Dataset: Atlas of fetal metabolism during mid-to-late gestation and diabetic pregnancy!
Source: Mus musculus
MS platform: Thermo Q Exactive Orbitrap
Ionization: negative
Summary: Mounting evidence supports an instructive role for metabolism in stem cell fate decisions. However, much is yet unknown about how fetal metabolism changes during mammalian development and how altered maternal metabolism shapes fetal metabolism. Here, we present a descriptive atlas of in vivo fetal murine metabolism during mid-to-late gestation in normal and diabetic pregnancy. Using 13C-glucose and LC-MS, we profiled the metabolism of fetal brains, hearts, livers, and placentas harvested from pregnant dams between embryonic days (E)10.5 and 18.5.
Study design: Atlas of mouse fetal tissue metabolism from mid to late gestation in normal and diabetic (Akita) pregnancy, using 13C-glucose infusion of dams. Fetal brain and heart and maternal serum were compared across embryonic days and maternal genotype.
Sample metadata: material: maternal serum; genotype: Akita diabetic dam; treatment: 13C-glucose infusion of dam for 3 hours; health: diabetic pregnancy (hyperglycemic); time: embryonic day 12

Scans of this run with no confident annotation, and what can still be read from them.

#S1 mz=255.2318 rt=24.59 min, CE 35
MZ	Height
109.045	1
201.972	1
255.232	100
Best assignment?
Tentative composition C16H31O2-. A better scan would help confirm this.

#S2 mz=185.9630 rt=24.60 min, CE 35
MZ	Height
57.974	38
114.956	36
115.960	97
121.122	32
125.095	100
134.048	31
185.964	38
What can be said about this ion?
Likely inorganic or metal-containing ion.

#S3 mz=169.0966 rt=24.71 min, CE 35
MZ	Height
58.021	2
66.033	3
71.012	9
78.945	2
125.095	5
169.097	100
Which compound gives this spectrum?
Tentative composition C8H13N2O2-. The call may need more than this one scan.

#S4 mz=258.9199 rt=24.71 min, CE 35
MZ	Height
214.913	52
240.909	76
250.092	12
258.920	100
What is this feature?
Likely inorganic or metal-containing ion. A better scan would help confirm this.

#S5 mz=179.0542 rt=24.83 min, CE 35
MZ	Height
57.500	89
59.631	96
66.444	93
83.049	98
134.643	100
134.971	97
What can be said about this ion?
Tentative composition C6H11O6-. A better scan would help confirm this. Much of the strong signal is not assigned to this ion.

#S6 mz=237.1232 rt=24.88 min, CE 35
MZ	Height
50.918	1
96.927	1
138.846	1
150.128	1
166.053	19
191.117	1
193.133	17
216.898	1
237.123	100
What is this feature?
Tentative composition C12H17N2O3-.

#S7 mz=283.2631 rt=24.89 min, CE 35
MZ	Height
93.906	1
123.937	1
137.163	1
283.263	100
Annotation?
Ion formula C18H35O2-; adduct and structure open.

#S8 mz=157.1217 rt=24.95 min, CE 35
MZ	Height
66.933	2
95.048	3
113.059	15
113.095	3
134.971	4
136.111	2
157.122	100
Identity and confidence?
Ion formula C9H17O2-; adduct and structure open. A better scan would help confirm this.

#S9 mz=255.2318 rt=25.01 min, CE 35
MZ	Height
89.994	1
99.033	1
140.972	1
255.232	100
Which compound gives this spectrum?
Ion formula C16H31O2-; adduct and structure open.

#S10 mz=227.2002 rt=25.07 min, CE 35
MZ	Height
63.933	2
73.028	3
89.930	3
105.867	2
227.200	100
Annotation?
Tentative composition C14H27O2-.

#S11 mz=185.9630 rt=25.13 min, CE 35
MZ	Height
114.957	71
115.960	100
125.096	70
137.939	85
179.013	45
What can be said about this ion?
Likely inorganic or metal-containing ion.

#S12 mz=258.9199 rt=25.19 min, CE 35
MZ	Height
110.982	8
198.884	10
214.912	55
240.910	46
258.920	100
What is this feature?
Likely inorganic or metal-containing ion.

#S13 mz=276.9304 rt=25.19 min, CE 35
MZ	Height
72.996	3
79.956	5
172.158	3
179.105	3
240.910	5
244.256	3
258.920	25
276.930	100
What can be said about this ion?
Mass differences fit H2O to 258.920, 2 H2O to 240.910. No formula scored well. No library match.

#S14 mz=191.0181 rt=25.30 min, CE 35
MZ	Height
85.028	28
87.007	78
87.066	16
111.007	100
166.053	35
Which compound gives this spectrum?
Tentative composition C6H7O7-. A better scan would help confirm this. Much of the strong signal is not assigned to this ion.

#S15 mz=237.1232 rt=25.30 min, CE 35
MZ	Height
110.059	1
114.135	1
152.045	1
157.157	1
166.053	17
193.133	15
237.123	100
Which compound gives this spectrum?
Tentative composition C12H17N2O3-. A better scan would help confirm this.

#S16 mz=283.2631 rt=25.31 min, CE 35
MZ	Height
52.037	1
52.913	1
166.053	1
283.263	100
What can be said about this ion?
Ion formula C18H35O2-; adduct and structure open.

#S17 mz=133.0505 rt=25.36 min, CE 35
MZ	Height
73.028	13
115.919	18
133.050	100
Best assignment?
Tentative composition C5H9O4-. A better scan would help confirm this.

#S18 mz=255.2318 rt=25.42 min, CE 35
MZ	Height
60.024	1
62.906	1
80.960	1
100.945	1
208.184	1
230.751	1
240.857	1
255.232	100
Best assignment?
Tentative composition C16H31O2-.

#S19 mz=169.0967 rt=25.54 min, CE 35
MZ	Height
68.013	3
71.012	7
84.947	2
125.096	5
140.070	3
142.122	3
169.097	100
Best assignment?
Ion formula C8H13N2O2-; adduct and structure open. A better scan would help confirm this.

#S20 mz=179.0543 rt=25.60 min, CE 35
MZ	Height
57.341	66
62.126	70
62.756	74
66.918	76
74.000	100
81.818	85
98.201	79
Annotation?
Tentative composition C6H11O6-. This ion alone may not settle the call. Much of the strong signal is not assigned to this ion.

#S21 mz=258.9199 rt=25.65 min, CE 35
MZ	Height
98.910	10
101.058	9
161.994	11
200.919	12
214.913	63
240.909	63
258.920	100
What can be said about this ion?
Likely inorganic or metal-containing ion.

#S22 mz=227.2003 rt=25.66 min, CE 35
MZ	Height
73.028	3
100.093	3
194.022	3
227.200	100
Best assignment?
Tentative composition C14H27O2-.
